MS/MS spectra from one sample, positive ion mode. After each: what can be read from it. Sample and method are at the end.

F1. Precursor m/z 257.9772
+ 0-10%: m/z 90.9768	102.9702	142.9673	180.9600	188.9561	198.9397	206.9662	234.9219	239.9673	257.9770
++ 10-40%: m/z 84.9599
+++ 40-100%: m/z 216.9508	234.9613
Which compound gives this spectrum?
Reads as inorganic or metal-containing ion. Retention 0.6 min.

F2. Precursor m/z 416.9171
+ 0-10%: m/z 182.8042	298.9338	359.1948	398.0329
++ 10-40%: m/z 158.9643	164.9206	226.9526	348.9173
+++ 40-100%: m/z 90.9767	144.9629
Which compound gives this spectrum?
Reads as inorganic or metal-containing ion. Retention 0.6 min.

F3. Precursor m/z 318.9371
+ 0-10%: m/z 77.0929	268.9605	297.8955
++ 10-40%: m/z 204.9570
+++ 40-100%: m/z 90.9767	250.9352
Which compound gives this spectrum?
Reads as inorganic or metal-containing ion. Retention 0.6 min.

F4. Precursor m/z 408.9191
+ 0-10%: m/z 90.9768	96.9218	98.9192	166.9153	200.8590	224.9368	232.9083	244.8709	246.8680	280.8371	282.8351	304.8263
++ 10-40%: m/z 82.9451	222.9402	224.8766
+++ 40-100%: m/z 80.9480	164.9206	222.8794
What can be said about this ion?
Reads as inorganic or metal-containing ion. Retention 0.6 min.

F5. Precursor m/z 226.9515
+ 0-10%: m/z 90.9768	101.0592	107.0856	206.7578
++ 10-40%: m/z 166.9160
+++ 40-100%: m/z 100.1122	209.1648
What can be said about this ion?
Reads as inorganic or metal-containing ion. This scan alone may not settle the call. Retention 0.6 min.

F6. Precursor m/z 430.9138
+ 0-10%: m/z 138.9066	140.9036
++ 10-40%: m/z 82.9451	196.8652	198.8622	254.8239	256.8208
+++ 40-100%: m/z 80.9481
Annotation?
Reads as inorganic or metal-containing ion. Retention 0.6 min.

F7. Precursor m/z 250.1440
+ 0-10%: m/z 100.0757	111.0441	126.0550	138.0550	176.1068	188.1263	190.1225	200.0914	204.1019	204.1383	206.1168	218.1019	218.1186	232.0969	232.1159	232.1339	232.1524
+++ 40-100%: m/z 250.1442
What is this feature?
Ion formula C14H20NO3+; adduct and structure open. Retention 0.7 min.
Assigned peaks: 100.0757: C5H10NO+ | 111.0441: C6H7O2+ | 126.0550: C6H8NO2+ | 138.0550: C7H8NO2+ | 176.1068: C11H14NO+ | 190.1225: C12H16NO+ | 204.1019: C12H14NO2+ | 204.1383: C13H18NO+ | 218.1186: C13H16NO2+ | 232.1339: C14H18NO2+ | 250.1442: C14H20NO3+ (precursor)

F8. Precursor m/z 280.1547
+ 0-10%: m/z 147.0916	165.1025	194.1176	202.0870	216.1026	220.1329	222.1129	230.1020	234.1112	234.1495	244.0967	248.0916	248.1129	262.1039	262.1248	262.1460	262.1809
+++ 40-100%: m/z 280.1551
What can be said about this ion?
Tentative composition C15H22NO4+. Retention 0.7 min.
Assigned peaks: 194.1176: C11H16NO2+ | 202.0870: C12H12NO2+ | 216.1026: C13H14NO2+ | 220.1329: C13H18NO2+ | 222.1129: C12H16NO3+ | 234.1495: C14H20NO2+ | 280.1551: C15H22NO4+ (precursor)

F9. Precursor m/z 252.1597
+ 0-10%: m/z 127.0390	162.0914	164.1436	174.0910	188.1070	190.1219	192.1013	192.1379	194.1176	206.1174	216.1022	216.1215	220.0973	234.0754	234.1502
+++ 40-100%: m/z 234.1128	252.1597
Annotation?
Tentative composition C14H22NO3+. Retention 0.7 min.

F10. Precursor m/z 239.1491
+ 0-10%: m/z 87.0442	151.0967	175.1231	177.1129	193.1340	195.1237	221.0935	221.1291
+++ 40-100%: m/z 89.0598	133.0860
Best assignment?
Likely pentaethylene glycol, OCCOCCOCCOCCOCCO (C10H22O6, [M+H]+). Likely class: Organooxygen compounds. Retention 0.7 min.
Assigned peaks: 89.0598: C4H9O2+ from *CCOCCO
Chance of each structure for C10H22O6 [M+H]+: pentaethylene glycol, OCCOCCOCCOCCOCCO (0.84) | none of these (0.16)

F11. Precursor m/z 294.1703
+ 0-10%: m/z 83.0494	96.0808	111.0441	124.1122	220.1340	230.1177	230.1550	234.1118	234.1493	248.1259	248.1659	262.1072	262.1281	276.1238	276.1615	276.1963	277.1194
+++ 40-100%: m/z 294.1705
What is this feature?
Ion formula C16H24NO4+; adduct and structure open. This scan alone may not settle the call. Retention 0.7 min.
Assigned peaks: 83.0494: C5H7O+ | 96.0808: C6H10N+ | 111.0441: C6H7O2+ | 124.1122: C8H14N+ | 220.1340: C13H18NO2+ | 230.1177: C14H16NO2+ | 230.1550: C15H20NO+ | 234.1118: C13H16NO3+ | 234.1493: C14H20NO2+ | 294.1705: C16H24NO4+ (precursor)

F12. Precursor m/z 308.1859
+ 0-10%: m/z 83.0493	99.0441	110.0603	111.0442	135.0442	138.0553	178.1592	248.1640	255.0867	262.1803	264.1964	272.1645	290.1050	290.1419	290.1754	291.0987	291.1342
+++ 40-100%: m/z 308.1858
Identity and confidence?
Tentative composition C17H26NO4+. Retention 0.7 min.
Assigned peaks: 83.0493: C5H7O+ | 99.0441: C5H7O2+ | 110.0603: C6H8NO+ | 111.0442: C6H7O2+ | 135.0442: C8H7O2+ | 138.0553: C7H8NO2+ | 178.1592: C12H20N+ | 248.1640: C15H22NO2+ | 262.1803: C16H24NO2+ | 264.1964: C16H26NO2+ | 272.1645: C17H22NO2+ | 290.1754: C17H24NO3+ | 308.1858: C17H26NO4+ (precursor)

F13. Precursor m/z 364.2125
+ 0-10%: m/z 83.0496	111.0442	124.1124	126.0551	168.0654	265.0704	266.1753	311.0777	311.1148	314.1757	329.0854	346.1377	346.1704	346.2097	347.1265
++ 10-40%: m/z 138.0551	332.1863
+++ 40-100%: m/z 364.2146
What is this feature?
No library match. Ranked ion formulas (unconfirmed): C20H30NO5+ (score 0.46, explains 60%). Precursor loses CH4O to 332.1863. By mass alone: 168.0654 C8H10NO3+, 138.0551 C7H8NO2+, 126.0551 C6H8NO2+, 124.1124 C8H14N+, 111.0442 C6H7O2+, 83.0496 C5H7O+. Retention 0.7 min.

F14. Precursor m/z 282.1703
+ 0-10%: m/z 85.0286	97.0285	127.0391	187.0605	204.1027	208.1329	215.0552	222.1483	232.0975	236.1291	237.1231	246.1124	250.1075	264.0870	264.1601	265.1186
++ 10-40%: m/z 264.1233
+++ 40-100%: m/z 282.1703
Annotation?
Ion formula C15H24NO4+; adduct and structure open. Retention 0.7 min.

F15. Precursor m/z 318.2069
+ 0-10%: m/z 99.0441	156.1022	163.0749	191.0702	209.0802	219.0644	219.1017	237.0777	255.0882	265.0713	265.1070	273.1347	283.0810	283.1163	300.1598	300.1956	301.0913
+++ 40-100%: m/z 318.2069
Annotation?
Tentative composition C19H28NO3+. This scan alone may not settle the call. Retention 0.7 min.

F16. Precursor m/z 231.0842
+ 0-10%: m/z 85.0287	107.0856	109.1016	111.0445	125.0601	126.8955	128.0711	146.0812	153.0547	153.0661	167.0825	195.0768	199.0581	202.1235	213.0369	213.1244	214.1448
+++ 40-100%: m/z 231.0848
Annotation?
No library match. No formula scored well. Precursor loses CH4O to 199.0581. By mass alone: 153.0661 C7H9N2O2+, 128.0711 C6H10NO2+, 107.0856 C8H11+. Retention 0.8 min.

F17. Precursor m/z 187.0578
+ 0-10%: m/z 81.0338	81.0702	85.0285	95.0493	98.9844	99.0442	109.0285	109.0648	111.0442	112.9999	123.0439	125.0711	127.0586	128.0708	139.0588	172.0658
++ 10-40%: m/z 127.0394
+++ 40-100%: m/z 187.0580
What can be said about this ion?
Ion formula C6H12NaO5+; adduct and structure open. This scan alone may not settle the call. Retention 0.8 min.

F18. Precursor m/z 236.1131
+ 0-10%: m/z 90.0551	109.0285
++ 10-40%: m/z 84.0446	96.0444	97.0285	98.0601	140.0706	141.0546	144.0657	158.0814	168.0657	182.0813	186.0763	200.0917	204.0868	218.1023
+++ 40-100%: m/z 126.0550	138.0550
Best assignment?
Likely Methyl 2-acetamido-2-deoxy-glucopyranoside, COC1OC(CO)C(O)C(O)C1NC(C)=O or a close isomer (C9H17NO6, [M+H]+). Retention 0.8 min.
Assigned peaks: 84.0446: C4H6NO+ | 90.0551: C3H8NO2+ | 96.0444: C5H6NO+ | 97.0285: C5H5O2+ | 98.0601: C5H8NO+ | 109.0285: C6H5O2+ | 126.0550: C6H8NO2+ | 138.0550: C7H8NO2+ | 140.0706: C7H10NO2+ | 141.0546: C7H9O3+ | 144.0657: C6H10NO3+ | 158.0814: C7H12NO3+ | 168.0657: C8H10NO3+ | 182.0813: C9H12NO3+ | 186.0763: C8H12NO4+ | 200.0917: C9H14NO4+ | 204.0868: C8H14NO5+ | 218.1023: C9H16NO5+

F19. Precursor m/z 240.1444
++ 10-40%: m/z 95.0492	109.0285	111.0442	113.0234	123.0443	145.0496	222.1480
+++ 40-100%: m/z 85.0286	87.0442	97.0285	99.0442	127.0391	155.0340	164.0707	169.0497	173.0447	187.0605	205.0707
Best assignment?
Tentative composition C9H22NO6+. The call may need more than this one scan. Retention 0.8 min.
Assigned peaks: 85.0286: C4H5O2+ | 87.0442: C4H7O2+ | 95.0492: C6H7O+ | 97.0285: C5H5O2+ | 99.0442: C5H7O2+ | 109.0285: C6H5O2+ | 111.0442: C6H7O2+ | 113.0234: C5H5O3+ | 123.0443: C7H7O2+ | 127.0391: C6H7O3+ | 145.0496: C6H9O4+

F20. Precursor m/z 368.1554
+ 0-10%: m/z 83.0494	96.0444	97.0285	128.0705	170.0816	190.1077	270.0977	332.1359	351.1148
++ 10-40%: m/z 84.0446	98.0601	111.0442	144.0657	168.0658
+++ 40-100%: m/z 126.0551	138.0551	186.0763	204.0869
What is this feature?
[M+H]+ of C14H25NO10; a weak lead is CC(=O)NC1C(OC2OC(C)C(O)C(O)C2O)OC(CO)C(O)C1O or something close to it. Retention 0.8 min.
Assigned peaks: 83.0494: C5H7O+ | 84.0446: C4H6NO+ | 96.0444: C5H6NO+ | 97.0285: C5H5O2+ | 98.0601: C5H8NO+ | 111.0442: C6H7O2+ | 126.0551: C6H8NO2+ | 128.0705: C6H10NO2+ | 138.0551: C7H8NO2+ | 144.0657: C6H10NO3+ | 168.0658: C8H10NO3+ | 170.0816: C8H12NO3+ | 186.0763: C8H12NO4+ | 190.1077: C8H16NO4+ | 204.0869: C8H14NO5+ | 270.0977: C12H16NO6+

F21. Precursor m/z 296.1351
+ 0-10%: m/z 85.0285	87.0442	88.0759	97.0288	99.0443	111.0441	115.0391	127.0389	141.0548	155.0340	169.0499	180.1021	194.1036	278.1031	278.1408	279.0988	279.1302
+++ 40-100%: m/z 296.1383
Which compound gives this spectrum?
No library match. No formula scored well. By mass alone: 115.0391 C5H7O3+, 111.0441 C6H7O2+, 99.0443 C5H7O2+, 88.0759 C4H10NO+, 87.0442 C4H7O2+, 85.0285 C4H5O2+. Retention 0.8 min.

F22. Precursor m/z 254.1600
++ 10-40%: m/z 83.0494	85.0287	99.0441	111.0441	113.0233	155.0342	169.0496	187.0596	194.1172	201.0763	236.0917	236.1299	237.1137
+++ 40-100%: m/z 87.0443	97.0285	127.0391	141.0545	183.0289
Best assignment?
Tentative composition C10H24NO6+. The call may need more than this one scan. Retention 0.9 min.

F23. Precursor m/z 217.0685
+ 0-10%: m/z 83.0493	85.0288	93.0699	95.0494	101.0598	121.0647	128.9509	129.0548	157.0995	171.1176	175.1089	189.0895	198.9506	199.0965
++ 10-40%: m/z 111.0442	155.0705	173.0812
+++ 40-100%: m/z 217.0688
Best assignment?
Likely formula C7H14O6 ([M+Na]+, ion C7H14NaO6+). Retention 0.9 min.

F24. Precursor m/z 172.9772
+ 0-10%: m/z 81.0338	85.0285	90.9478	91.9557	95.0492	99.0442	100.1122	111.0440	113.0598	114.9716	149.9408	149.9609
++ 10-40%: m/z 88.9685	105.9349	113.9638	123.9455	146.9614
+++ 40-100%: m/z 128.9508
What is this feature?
Reads as inorganic or metal-containing ion. Retention 0.9 min.

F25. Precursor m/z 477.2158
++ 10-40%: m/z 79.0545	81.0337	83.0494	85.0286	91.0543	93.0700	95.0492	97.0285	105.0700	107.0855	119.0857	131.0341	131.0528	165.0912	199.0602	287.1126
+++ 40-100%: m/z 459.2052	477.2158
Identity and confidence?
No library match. Ranked ion formulas (unconfirmed): C22H37O9S+ (score 0.34, explains 100%). Precursor loses H2O to 459.2052. By mass alone: 165.0912 C10H13O2+, 131.0341 C5H7O4+, 119.0857 C9H11+, 107.0855 C8H11+, 105.0700 C8H9+, 97.0285 C5H5O2+, 95.0492 C6H7O+, 93.0700 C7H9+, 91.0543 C7H7+, 85.0286 C4H5O2+, 83.0494 C5H7O+, 81.0337 C5H5O+, 79.0545 C6H7+. Often a marker: 91.0543 (benzyl or tropylium); isomers are possible. Retention 0.9 min.

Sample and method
Source given for the study: Ocean Environmental Samples
Instrument: Q Exactive
Method: Q Exactive
Study: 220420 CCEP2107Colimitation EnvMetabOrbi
Keywords: Ocean
MassIVE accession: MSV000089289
